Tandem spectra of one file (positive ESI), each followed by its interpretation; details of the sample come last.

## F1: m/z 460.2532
81.070 12 C6H9+
84.081 10 C5H10N+
99.044 6 C5H7O2+
101.023 6 C4H5O3+
102.091 11 C5H12NO+
115.039 8 C5H7O3+
123.117 38 C9H15+
145.049 8 C6H9O4+
159.065 23 C7H11O4+
189.075 10 C8H13O5+
216.123 100 C10H18NO4+
217.126 7
246.133 52 C11H20NO5+
460.253 37 precursor
Assignment: Tentative composition C22H38NO9+. (p = 0.87). RT 3.0 min.

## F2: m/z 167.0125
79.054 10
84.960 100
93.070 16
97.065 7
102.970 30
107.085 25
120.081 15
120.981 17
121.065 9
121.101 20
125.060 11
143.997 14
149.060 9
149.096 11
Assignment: Reads as inorganic or metal-containing ion. A better scan would help confirm this. (p = 0.78). RT 3.0 min.

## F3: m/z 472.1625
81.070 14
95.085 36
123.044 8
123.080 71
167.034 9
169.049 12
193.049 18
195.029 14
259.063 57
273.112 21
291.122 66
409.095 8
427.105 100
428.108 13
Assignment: Losses from the precursor: C2H7N to 427.105. By mass alone: 169.049 C8H9O4+, 123.080 C8H11O+, 123.044 C7H7O2+, 95.085 C7H11+, 81.070 C6H9+. Candidate ion formulas, none certain: C21H30NO9S+ (score 0.32, explains 84%). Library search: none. RT 3.0 min.

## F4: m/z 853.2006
95.085 20 C7H11+
113.042 13 C6H9S+
123.080 42 C8H11O+
131.052 63 C6H11OS+
169.049 14 C8H9O4+
193.049 12 C10H9O4+
233.044 29 C12H9O5+
259.063 34 C11H15O5S+
261.039 29
273.112 15 C16H17O4+
279.049 23 C13H11O7+
291.122 34 C16H19O5+
409.094 19 C19H21O8S+
427.105 100 C19H23O9S+
Assignment: Tentative composition C38H45O18S2+. (p = 0.60). RT 3.1 min.

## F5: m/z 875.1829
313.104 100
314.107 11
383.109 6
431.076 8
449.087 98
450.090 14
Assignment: Tentative composition C38H44NaO18S2+. (p = 0.66). RT 3.1 min.

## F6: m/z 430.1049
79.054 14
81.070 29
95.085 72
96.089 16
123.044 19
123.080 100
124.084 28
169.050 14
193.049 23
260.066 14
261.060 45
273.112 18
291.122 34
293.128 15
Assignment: By mass alone: 169.050 C8H9O4+, 123.080 C8H11O+, 123.044 C7H7O2+, 95.085 C7H11+, 81.070 C6H9+, 79.054 C6H7+. Formula: undetermined. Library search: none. RT 3.1 min.

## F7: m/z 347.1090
81.070 3 C6H9+
109.101 2 C8H13+
130.065 2
134.060 3
153.088 2 C7H14NaO2+
158.060 3
175.086 2
179.068 10 C8H12NaO3+
191.031 2 C8H8NaO4+
287.016 8
303.120 5 C15H20NaO5+ (CO2 lost)
329.099 6 C16H18NaO6+ (H2O lost)
329.210 2
347.109 100 precursor
Assignment: Tentative composition C16H20NaO7+. (p = 0.61). RT 3.1 min.

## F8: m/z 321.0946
95.049 33 C6H7O+
97.028 13 C5H5O2+
151.039 20 C8H7O3+
165.054 4 C9H9O3+
175.123 4
207.065 6 C11H11O4+
245.044 5
257.080 5
277.104 4 C13H18NaO5+ (CO2 lost)
287.091 4
298.036 4
303.086 7
303.157 5
321.094 100 precursor
Assignment: Tentative composition C14H18NaO7+. This ion alone may not settle the call. (p = 0.59). RT 3.1 min.

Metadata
Sample origin: Alternaria
Mass spectrometer: Q Exactive
Study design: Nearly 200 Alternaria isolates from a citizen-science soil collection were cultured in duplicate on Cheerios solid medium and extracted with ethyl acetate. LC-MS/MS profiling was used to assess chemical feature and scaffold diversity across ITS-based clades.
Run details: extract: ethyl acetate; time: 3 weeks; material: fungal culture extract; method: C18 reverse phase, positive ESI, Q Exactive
Data set: Chemical and Genetic Fungal Diversity
Accession: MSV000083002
